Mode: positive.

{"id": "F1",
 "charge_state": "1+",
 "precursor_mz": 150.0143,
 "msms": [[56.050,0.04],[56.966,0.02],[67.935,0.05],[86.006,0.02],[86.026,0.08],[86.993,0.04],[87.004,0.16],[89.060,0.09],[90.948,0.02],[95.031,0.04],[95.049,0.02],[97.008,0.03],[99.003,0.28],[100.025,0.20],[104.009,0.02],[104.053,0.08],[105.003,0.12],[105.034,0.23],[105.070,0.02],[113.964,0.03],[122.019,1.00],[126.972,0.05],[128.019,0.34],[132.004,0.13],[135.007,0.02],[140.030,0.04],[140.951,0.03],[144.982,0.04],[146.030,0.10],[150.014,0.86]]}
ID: Probably not a sample metabolite as such: magnesium adduct ion, MgC4H7O3Na+. It comes off at 4.5 min.

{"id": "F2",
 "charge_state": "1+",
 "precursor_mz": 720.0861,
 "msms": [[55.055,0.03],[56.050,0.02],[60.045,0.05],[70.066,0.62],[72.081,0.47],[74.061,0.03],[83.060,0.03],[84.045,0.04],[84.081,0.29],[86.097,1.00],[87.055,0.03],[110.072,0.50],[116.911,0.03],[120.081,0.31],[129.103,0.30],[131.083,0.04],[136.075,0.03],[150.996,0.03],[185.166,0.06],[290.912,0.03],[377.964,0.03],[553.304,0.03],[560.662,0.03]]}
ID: By mass alone: 129.103 C6H13N2O+, 120.081 C8H10N+, 110.072 C5H8N3+, 86.097 C5H12N+, 84.081 C5H10N+, 72.081 C4H10N+, 70.066 C4H8N+. Possible markers: 120.081 (phenylalanine immonium), 110.072 (histidine immonium), 86.097 (leucine or isoleucine immonium). No formula scored well. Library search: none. It comes off at 4.5 min.

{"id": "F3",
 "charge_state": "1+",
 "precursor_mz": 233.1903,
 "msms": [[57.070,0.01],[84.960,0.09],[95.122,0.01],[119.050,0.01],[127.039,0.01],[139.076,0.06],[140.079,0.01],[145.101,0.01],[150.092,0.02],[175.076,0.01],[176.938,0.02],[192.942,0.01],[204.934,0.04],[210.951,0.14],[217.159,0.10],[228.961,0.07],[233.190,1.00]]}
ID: Ion formula probably C16H25O+. Another ion of the same compound would help confirm this. It comes off at 4.3 min.

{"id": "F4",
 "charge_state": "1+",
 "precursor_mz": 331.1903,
 "msms": [[79.008,0.02],[84.045,0.04],[86.087,0.02],[89.925,0.02],[93.071,0.03,"C7H9+"],[121.065,0.10,"C8H9O+"],[130.050,0.22],[133.101,0.02,"C10H13+"],[133.869,0.02],[149.060,0.20,"C9H9O2+"],[149.097,0.05,"C10H13O+"],[163.111,0.03],[173.096,0.04,"C12H13O+"],[249.166,0.02],[257.836,0.02],[267.174,0.11,"C19H23O+ loss of CH2O2 + H2O"],[287.165,0.04,"C18H23O3+ loss of C2H4O"],[295.168,0.03],[313.180,0.12,"C20H25O3+ loss of H2O"],[331.190,1.00,"C20H27O4+ precursor"]]}
ID: The ion is C20H27O4+. It comes off at 4.4 min.
Ranked candidates for C20H26O4 [M+H]+: Dehydrohautriwaic acid, CC1CCC2(CO)C(C(=O)O)=CC=CC2C1(C)CCc1ccoc1, p=0.08 | CC12C=CC(=O)C=C1C(O)(CO)CC1C2CCC2(C)C(=O)CCC12, p=0.07 | CC1CCC23COC(=O)C2=CCC(O)C3C1(C)CCc1ccoc1, p=0.07 | something else, p=0.78

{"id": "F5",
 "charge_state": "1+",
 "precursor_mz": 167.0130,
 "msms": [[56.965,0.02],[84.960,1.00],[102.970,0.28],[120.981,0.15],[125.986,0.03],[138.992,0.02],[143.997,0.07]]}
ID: Likely inorganic or metal-containing ion. It comes off at 4.3 min.

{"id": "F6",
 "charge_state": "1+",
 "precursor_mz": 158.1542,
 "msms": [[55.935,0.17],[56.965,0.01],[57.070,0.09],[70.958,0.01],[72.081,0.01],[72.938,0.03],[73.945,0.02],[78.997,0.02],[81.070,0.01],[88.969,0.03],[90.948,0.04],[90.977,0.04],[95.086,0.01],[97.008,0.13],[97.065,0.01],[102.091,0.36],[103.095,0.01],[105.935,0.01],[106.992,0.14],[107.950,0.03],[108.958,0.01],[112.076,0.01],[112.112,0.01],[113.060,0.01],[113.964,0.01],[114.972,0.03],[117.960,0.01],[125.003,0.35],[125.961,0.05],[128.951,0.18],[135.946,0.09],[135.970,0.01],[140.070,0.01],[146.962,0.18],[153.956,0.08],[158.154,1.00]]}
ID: Ion C9H20NO+, likely [M+H]+ of C9H19NO; structure open. It comes off at 4.6 min.

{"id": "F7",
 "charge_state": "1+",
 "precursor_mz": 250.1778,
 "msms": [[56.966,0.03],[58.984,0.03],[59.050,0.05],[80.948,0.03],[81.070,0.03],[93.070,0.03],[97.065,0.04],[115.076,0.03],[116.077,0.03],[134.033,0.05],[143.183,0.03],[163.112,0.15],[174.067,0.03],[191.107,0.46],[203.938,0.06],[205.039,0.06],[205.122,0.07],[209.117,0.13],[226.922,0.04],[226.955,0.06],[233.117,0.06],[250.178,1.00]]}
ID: The ion is C13H25NNaO2+. Another ion of the same compound would help confirm this. It comes off at 4.5 min.

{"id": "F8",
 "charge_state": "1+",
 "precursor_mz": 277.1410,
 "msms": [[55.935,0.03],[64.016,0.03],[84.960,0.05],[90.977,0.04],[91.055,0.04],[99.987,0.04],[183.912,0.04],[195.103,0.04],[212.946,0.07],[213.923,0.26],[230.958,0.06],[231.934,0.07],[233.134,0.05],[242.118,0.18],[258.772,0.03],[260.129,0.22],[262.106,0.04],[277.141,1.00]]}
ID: The ion is C14H22NaO4+. Another ion of the same compound would help confirm this. It comes off at 4.4 min.

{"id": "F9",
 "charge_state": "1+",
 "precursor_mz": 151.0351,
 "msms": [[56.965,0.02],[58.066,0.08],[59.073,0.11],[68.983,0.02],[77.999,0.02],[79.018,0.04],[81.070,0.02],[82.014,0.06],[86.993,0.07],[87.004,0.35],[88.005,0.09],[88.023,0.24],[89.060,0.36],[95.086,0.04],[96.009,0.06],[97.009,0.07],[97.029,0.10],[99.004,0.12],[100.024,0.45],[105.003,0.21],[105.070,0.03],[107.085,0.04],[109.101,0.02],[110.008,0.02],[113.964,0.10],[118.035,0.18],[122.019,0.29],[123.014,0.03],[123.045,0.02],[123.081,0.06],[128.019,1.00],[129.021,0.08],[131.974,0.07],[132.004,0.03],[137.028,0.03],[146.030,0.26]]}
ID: Probably not a sample metabolite as such: magnesium adduct ion, MgC5H7N2O2+. It comes off at 4.4 min.

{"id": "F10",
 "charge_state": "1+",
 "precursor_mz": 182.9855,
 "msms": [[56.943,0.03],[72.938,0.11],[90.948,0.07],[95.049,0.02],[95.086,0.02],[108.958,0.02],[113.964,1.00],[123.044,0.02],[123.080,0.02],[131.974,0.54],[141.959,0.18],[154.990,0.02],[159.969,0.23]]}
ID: Likely inorganic or metal-containing ion. It comes off at 4.3 min.

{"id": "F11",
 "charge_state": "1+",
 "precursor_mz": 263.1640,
 "msms": [[57.071,0.02],[65.010,0.01],[67.055,0.12,"C5H7+"],[72.081,0.07],[81.070,0.03],[90.977,0.02],[105.070,0.02],[109.101,1.00,"C8H13+"],[110.105,0.02],[113.060,0.02],[118.087,0.03],[119.049,0.33,"C8H7O+"],[119.086,0.02],[127.113,0.06,"C8H15O+"],[214.217,0.03],[218.265,0.02],[263.163,0.06,"C16H23O3+ precursor"]]}
ID: Ion formula probably C16H23O3+. It comes off at 4.4 min.
Ranked candidates for C16H22O3 [M+H]+: (3-hydroxy-2,2,4,4-tetramethylcyclobutyl) 4-methylbenzoate, Cc1ccc(C(=O)OC2C(C)(C)C(O)C2(C)C)cc1, p=0.10 | something else, p=0.90

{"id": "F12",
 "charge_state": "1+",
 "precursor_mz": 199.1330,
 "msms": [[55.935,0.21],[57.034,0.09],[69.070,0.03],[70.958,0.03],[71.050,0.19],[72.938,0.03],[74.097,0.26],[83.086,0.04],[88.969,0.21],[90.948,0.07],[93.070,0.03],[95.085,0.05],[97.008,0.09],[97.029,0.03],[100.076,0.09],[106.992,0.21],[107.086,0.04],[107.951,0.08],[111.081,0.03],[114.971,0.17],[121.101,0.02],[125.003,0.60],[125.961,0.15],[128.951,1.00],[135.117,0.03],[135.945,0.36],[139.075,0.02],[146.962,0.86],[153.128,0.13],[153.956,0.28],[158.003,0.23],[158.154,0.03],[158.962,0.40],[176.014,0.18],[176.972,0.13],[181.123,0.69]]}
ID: Ion formula probably C11H19O3+. Some main peaks are unassigned, so the spectrum may be mixed. It comes off at 4.3 min.

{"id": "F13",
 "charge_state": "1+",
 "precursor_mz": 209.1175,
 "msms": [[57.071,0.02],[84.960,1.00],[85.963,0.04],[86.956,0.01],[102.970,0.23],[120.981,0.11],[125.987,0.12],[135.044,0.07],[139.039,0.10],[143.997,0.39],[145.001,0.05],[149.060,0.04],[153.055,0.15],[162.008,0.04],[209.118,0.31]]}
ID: Ion formula probably C12H17O3+. Another ion of the same compound would help confirm this. Some main peaks are unassigned, so the spectrum may be mixed. It comes off at 4.5 min.

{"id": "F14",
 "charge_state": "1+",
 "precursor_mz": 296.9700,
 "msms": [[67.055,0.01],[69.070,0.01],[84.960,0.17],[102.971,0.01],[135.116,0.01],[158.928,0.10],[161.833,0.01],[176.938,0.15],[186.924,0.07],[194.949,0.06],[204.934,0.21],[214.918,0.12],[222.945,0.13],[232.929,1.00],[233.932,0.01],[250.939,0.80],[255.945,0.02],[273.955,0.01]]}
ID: Likely inorganic or metal-containing ion. It comes off at 4.3 min.

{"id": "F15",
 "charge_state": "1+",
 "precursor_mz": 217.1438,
 "msms": [[55.018,0.02],[55.055,0.17,"C4H7+"],[67.055,0.08,"C5H7+"],[69.034,0.06,"C4H5O+"],[69.070,0.04],[79.054,0.09,"C6H7+"],[80.948,0.02],[81.070,0.05,"C6H9+"],[83.049,0.02],[83.086,0.21,"C6H11+"],[93.070,0.10,"C7H9+"],[97.101,0.82,"C7H13+"],[98.105,0.02],[107.086,0.34,"C8H11+"],[109.101,0.03],[111.081,0.04,"C7H11O+"],[117.070,0.02],[125.096,1.00,"C8H13O+ loss of C3H8O3"],[126.100,0.04],[135.081,0.29,"C9H11O+ loss of C2H10O3"],[143.107,0.05,"C8H15O2+ loss of C3H6O2"],[153.091,0.22,"C9H13O2+ loss of C2H8O2"],[157.026,0.02],[171.102,0.06,"C9H15O3+ loss of C2H6O"],[171.138,0.08,"C10H19O2+ loss of CH2O2"],[189.112,0.05,"C9H17O4+ loss of C2H4"],[199.133,0.01],[217.144,0.33,"C11H21O4+ precursor"]]}
ID: [M+H]+ of C11H20O4; best candidate, uncertain: azelaic acid monoethyl ester, CCOC(=O)CCCCCCCC(=O)O. It comes off at 4.6 min.
Ranked candidates for C11H20O4 [M+H]+: azelaic acid monoethyl ester, CCOC(=O)CCCCCCCC(=O)O, p=0.54 | Undecanedioic acid, O=C(O)CCCCCCCCCC(=O)O, p=0.03 | something else, p=0.43

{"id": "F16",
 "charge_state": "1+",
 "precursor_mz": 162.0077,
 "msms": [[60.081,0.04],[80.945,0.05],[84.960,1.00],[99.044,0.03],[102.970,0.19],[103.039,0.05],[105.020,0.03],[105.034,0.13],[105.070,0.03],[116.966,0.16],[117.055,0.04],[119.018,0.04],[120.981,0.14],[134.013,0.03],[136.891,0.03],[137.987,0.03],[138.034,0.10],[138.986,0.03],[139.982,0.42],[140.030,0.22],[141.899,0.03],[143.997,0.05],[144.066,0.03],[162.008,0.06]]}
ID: Likely inorganic or metal-containing ion. A better scan would help confirm this. It comes off at 4.4 min.
